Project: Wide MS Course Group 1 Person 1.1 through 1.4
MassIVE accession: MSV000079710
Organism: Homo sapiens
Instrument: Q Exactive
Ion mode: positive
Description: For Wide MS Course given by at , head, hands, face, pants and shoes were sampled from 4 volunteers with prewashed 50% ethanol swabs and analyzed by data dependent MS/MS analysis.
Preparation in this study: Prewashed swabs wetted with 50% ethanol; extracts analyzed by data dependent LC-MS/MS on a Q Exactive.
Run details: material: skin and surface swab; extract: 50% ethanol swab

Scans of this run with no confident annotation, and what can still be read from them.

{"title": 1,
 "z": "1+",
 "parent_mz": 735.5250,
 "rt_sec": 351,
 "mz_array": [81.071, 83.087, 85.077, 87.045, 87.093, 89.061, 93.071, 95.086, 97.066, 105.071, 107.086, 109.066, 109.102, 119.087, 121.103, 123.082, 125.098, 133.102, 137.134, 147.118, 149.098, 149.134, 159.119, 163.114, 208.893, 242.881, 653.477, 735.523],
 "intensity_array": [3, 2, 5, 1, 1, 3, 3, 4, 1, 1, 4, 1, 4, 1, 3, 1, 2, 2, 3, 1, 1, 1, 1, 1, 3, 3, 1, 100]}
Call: Ion formula probably C37H76NaO12+. Another ion of the same compound would help confirm this.

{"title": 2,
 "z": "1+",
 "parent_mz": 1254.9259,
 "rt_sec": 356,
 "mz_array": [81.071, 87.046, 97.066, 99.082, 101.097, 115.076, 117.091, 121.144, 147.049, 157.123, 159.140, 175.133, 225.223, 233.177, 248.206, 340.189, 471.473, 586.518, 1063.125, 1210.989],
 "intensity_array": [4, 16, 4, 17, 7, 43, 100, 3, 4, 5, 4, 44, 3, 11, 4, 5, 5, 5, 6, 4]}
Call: Fragments with one fitting formula: 117.091 C6H13O2+, 115.076 C6H11O2+. Formula: undetermined. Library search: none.

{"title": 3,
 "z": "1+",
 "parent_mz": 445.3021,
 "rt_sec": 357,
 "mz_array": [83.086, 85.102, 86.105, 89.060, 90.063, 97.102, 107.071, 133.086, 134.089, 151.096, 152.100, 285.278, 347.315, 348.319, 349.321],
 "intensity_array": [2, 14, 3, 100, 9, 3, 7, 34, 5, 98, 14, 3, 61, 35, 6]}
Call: [M+NH4]+ of C20H42O7S; a weak lead is 2-[2-(2-tetradecoxyethoxy)ethoxy]ethyl hydrogen sulfate, CCCCCCCCCCCCCCOCCOCCOCCOS(=O)(=O)O or something close to it. What was isolated is the M+1 isotope of that ion.

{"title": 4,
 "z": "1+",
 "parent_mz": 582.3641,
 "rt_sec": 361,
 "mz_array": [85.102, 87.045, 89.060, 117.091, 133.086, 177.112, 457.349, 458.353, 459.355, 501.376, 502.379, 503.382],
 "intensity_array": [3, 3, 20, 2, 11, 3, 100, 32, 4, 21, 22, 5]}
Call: Fragments with one fitting formula: 133.086 C6H13O3+, 89.060 C4H9O2+. Possible markers: 89.060 (polyethylene glycol unit). Formula: undetermined. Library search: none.

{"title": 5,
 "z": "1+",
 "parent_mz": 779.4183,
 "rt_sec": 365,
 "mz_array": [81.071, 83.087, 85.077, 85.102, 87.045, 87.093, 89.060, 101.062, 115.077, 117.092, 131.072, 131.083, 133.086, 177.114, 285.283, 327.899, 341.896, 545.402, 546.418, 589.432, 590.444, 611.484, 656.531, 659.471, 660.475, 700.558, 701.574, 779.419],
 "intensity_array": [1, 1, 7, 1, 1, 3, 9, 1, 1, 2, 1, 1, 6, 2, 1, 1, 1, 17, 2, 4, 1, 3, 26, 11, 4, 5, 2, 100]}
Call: Fragments with one fitting formula: 133.086 C6H13O3+, 89.060 C4H9O2+. Possible markers: 133.086 (polyethylene glycol unit), 89.060 (polyethylene glycol unit). Formula: undetermined. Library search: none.

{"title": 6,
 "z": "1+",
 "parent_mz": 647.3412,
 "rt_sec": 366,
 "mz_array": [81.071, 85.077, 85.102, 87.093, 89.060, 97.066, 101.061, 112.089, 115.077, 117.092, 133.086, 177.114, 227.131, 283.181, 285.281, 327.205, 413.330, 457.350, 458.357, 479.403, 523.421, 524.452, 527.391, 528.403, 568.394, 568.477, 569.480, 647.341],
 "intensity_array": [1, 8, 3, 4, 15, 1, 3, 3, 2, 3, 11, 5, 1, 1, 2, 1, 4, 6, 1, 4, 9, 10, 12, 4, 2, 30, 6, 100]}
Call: Fragments with one fitting formula: 133.086 C6H13O3+, 89.060 C4H9O2+, 85.077 C4H9N2+. Possible markers: 133.086 (polyethylene glycol unit), 89.060 (polyethylene glycol unit). Formula: undetermined. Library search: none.

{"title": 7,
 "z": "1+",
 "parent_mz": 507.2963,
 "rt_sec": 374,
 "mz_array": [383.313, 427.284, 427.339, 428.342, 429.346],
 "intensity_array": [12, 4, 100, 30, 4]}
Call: [M+Na]+ of C23H48O8S; a weak lead is CCCCCCCCCCCCCCCOCCOCCOCCOCCOS(=O)(=O)O or something close to it.
Ranked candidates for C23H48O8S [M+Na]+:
  CCCCCCCCCCCCCCCOCCOCCOCCOCCOS(=O)(=O)O, p=69%
  something else, p=31%
Annotated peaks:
  427.339 = C23H48NaO5+ loss of SO3
  383.313 = C21H44NaO4+

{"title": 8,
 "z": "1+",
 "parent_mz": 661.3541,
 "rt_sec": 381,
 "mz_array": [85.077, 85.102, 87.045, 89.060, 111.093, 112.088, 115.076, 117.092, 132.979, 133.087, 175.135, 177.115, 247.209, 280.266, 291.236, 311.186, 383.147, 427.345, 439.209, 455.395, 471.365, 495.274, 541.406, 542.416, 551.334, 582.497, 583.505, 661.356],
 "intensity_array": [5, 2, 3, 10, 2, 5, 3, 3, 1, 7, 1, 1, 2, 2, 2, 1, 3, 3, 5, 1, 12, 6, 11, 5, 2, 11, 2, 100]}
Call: Fragments with one fitting formula: 111.093 C6H11N2+, 89.060 C4H9O2+. Possible markers: 89.060 (polyethylene glycol unit). Formula: undetermined. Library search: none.

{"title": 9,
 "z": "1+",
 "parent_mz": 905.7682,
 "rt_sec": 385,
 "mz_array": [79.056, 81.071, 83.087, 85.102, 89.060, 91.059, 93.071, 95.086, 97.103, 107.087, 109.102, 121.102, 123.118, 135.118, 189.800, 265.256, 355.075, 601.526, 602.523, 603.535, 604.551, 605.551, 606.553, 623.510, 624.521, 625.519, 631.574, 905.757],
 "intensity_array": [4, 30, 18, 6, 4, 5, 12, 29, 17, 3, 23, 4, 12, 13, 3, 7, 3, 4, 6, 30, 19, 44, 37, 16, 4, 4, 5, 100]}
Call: Fragments with one fitting formula: 109.102 C8H13+, 95.086 C7H11+, 89.060 C4H9O2+. Formula: undetermined. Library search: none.

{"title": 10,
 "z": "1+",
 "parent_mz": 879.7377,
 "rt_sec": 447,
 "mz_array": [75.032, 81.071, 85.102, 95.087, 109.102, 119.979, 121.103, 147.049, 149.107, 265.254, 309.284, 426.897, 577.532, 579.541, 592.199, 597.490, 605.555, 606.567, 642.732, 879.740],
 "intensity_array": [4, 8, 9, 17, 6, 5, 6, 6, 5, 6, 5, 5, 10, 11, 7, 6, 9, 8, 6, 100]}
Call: Composition C55H100NaO6+; not identified further. A better scan would help confirm this.

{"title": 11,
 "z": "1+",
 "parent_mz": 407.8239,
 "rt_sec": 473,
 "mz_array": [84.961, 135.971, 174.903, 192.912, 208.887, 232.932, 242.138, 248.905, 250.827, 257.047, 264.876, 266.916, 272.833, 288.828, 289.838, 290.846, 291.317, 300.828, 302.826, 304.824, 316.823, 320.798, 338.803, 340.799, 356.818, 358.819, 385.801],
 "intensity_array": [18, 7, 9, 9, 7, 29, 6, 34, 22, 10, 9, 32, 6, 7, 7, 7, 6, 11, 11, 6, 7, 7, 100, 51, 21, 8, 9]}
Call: Likely inorganic or metal-containing ion.
